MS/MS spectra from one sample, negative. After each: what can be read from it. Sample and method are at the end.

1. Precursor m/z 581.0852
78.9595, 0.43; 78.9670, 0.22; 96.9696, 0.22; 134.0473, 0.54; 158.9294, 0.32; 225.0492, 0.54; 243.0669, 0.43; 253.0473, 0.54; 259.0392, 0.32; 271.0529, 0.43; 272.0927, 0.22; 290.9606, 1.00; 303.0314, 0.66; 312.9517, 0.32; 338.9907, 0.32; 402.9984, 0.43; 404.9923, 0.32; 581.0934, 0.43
Unknown. The spectrum may be mixed. It comes off at 477 s.

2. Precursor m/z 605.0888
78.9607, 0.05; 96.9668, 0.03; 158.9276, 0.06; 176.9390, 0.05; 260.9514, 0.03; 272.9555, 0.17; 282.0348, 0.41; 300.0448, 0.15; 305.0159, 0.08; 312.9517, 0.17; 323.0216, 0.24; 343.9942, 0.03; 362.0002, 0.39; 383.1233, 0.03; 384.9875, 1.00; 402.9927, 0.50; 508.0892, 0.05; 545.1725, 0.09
Best ion formula, uncertain: C17H27N4O16P2-. (p = 0.58) The spectrum may be mixed. It comes off at 476 s.
Structure candidates for C17H28N4O16P2 [M-H]-, most likely first: CC(=O)NC1C(OP(=O)(O)OP(=O)(O)OCC2OC(n3ccc(=O)[nH]c3=O)C(O)C2O)OC(CO)C(O)C1N: 31%; CC(=O)NC1C(OP(=O)(O)OP(=O)(O)OCC2OC(n3ccc(=O)[nH]c3=O)C(O)C2O)OC(CN)C(O)C1O: 8%; CC(=O)NC1C(O)OC(CN)C(O)C1OP(=O)(OCC1OC(n2ccc(=O)[nH]c2=O)C(O)C1O)OP(=O)(O)O: 7%; CC(=O)NC1OC(COP(=O)(O)OP(=O)(O)OCC2OC(n3ccc(N)nc3=O)C(O)C2O)C(O)C(O)C1O: 6%; CC(=O)NC1C(OP(=O)(O)OP(=O)(O)OCC2OC(n3ccc(N)nc3=O)C(O)C2O)OC(CO)C(O)C1O: 4%; not listed: 44%

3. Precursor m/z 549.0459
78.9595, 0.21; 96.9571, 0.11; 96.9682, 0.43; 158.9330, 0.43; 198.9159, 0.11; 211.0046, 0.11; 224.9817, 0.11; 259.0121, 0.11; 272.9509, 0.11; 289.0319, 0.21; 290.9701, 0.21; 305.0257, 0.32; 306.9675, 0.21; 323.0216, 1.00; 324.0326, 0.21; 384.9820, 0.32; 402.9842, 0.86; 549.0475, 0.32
Likely inorganic or metal-containing ion. (p = 0.65). It comes off at 476 s.

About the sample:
Source: Homo sapiens
Instrument: ABI Sciex 6600 TripleTOF
Study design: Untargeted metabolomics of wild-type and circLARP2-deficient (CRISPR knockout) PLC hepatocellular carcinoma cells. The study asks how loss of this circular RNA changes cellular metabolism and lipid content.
Sample metadata: material: Cultured cells; strain: PLC/PRF/5 (PLC) hepatocellular carcinoma cell line; genotype: circLARP2 knockout; chromatography: HILIC; ACQUITY UPLC BEH Amide (100 x 2.1mm,1.7um)
Dataset: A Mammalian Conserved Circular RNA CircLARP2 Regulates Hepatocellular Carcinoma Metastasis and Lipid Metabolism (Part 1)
